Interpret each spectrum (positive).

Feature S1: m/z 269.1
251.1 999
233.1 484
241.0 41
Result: Best ion formula, uncertain: C14H21O5+. This spectrum alone may not be enough to confirm it. The spectrum may be mixed. tR 23.4 min. CE 35.

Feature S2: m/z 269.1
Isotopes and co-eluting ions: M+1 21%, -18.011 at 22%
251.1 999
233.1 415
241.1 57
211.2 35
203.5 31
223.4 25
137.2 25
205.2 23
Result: Best ion formula, uncertain: C14H21O5+. This spectrum alone may not be enough to confirm it. tR 23.5 min. CE 35.

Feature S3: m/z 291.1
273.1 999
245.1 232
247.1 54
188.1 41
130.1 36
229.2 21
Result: Best ion formula, uncertain: C14H15N2O5+. This spectrum alone may not be enough to confirm it. tR 23.5 min. CE 35.

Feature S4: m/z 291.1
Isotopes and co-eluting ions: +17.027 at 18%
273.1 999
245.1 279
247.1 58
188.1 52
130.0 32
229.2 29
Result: Best ion formula, uncertain: C14H15N2O5+. This spectrum alone may not be enough to confirm it. tR 23.5 min. CE 35.

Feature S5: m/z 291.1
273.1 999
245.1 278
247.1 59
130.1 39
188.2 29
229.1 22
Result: Best ion formula, uncertain: C14H15N2O5+. This spectrum alone may not be enough to confirm it. tR 23.6 min. CE 35.

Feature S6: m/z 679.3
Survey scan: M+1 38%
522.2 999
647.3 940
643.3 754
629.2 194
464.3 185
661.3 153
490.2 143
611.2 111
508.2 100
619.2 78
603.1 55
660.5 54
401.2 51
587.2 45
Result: Best ion formula, uncertain: C35H43N4O10+. This spectrum alone may not be enough to confirm it. (p = 0.67). tR 24.9 min. CE 35.

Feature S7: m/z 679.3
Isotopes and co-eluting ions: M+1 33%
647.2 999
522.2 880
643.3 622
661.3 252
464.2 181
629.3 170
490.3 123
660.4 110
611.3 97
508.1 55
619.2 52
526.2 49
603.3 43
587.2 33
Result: Best ion formula, uncertain: C35H43N4O10+. This spectrum alone may not be enough to confirm it. (p = 0.64). tR 24.9 min. CE 35.

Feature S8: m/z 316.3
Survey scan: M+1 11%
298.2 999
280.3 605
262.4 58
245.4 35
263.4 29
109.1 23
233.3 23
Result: Best ion formula, uncertain: C18H38NO3+. This spectrum alone may not be enough to confirm it. tR 32.9 min. CE 35.

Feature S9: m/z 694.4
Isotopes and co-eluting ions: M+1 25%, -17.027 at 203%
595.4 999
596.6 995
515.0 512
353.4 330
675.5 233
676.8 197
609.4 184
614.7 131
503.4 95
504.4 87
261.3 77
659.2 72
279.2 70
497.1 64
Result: Best ion formula, uncertain: C33H60NO14+. This spectrum alone may not be enough to confirm it. tR 36.9 min. CE 35.

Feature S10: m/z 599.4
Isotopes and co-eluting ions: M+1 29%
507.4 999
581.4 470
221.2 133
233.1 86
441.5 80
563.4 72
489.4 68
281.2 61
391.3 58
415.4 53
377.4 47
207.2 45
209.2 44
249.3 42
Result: Best ion formula, uncertain: C40H55O4+. This spectrum alone may not be enough to confirm it. (p = 0.80). tR 37.3 min. CE 35.

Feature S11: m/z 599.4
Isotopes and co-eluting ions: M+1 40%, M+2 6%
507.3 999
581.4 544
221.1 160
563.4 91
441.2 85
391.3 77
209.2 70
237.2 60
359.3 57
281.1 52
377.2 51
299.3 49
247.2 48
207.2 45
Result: Best ion formula, uncertain: C40H55O4+. This spectrum alone may not be enough to confirm it. tR 37.3 min. CE 35.

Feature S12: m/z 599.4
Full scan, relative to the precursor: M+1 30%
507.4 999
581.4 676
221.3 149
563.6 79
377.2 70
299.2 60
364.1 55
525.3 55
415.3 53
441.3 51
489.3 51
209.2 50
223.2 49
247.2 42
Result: Best ion formula, uncertain: C40H55O4+. This spectrum alone may not be enough to confirm it. (p = 0.73). tR 37.4 min. CE 35.

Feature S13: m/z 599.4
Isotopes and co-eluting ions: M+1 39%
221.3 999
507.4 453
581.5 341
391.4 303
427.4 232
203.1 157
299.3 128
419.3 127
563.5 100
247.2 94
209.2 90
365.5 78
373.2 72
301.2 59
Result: Best ion formula, uncertain: C40H55O4+. This spectrum alone may not be enough to confirm it. tR 39.8 min. CE 35.

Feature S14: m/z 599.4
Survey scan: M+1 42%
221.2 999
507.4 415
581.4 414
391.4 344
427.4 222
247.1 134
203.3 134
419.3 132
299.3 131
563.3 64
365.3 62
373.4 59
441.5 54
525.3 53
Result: Best ion formula, uncertain: C40H55O4+. This spectrum alone may not be enough to confirm it. tR 39.9 min. CE 35.

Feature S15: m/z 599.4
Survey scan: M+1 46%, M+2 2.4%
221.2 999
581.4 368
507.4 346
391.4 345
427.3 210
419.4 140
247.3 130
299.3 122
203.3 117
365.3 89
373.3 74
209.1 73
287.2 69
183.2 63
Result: Best ion formula, uncertain: C40H55O4+. This spectrum alone may not be enough to confirm it. tR 39.9 min. CE 35.

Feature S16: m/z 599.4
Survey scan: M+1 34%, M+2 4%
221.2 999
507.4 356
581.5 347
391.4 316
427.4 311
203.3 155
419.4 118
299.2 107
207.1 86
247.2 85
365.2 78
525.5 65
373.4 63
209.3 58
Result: Best ion formula, uncertain: C40H55O4+. This spectrum alone may not be enough to confirm it. tR 39.9 min. CE 35.

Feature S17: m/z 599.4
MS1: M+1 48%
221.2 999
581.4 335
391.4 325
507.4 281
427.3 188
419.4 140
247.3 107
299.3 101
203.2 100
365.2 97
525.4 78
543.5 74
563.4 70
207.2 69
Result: Best ion formula, uncertain: C40H55O4+. This spectrum alone may not be enough to confirm it. tR 39.9 min. CE 35.

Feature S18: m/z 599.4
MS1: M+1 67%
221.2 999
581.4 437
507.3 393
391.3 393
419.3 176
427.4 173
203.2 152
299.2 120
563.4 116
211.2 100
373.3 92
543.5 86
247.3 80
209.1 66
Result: Best ion formula, uncertain: C40H55O4+. This spectrum alone may not be enough to confirm it. tR 40.0 min. CE 35.

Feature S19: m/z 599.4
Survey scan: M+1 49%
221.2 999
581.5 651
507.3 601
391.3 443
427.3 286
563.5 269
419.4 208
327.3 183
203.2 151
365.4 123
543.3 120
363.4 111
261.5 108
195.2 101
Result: Best ion formula, uncertain: C40H55O4+. This spectrum alone may not be enough to confirm it. tR 40.0 min. CE 35.

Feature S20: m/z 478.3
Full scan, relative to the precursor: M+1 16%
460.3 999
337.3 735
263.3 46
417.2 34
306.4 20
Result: Best ion formula, uncertain: C23H45NO7P+. This spectrum alone may not be enough to confirm it. tR 40.2 min. CE 35.

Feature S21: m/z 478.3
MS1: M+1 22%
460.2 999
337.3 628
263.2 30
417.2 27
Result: Best ion formula, uncertain: C23H45NO7P+. This spectrum alone may not be enough to confirm it. tR 40.2 min. CE 35.

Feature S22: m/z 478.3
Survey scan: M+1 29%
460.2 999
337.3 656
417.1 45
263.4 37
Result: Best ion formula, uncertain: C23H45NO7P+. This spectrum alone may not be enough to confirm it. tR 40.2 min. CE 35.

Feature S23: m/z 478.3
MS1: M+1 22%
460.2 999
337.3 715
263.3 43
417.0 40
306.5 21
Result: Best ion formula, uncertain: C23H45NO7P+. This spectrum alone may not be enough to confirm it. tR 40.2 min. CE 35.

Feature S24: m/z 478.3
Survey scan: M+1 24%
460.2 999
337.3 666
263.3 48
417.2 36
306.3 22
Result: Best ion formula, uncertain: C23H45NO7P+. This spectrum alone may not be enough to confirm it. tR 40.3 min. CE 35.

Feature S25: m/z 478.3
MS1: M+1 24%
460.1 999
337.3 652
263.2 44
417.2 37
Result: Best ion formula, uncertain: C23H45NO7P+. This spectrum alone may not be enough to confirm it. tR 40.3 min. CE 35.

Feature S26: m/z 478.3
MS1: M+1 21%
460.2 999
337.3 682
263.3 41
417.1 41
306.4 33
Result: Best ion formula, uncertain: C23H45NO7P+. This spectrum alone may not be enough to confirm it. tR 40.3 min. CE 35.

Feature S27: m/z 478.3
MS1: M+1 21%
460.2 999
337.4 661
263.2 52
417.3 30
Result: Best ion formula, uncertain: C23H45NO7P+. This spectrum alone may not be enough to confirm it. tR 40.4 min. CE 35.

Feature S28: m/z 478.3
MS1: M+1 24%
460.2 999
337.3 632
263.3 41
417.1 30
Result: Best ion formula, uncertain: C23H45NO7P+. This spectrum alone may not be enough to confirm it. tR 40.4 min. CE 35.

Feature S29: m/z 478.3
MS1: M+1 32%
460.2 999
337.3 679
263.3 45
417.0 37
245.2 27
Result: Best ion formula, uncertain: C23H45NO7P+. This spectrum alone may not be enough to confirm it. tR 40.4 min. CE 35.

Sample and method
Study: Comparison of leaf metabolites among spinach varieties 2
